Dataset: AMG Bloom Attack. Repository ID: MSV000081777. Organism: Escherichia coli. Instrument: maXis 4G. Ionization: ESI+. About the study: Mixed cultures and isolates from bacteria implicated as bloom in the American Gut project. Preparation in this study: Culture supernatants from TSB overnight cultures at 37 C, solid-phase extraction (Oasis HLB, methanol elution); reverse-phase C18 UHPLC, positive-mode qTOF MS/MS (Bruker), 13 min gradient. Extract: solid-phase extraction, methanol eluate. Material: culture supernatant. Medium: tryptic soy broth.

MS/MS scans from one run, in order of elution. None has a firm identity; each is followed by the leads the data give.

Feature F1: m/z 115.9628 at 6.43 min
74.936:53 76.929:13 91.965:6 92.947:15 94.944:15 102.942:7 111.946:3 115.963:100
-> Reads as inorganic or metal-containing ion. This scan alone may not settle the call.

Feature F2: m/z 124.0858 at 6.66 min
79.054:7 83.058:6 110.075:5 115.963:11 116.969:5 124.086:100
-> Ion formula probably C6H10N3+. This scan alone may not settle the call.

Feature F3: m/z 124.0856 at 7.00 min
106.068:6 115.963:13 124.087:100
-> Ion formula C6H10N3+; adduct and structure open. This scan alone may not settle the call.
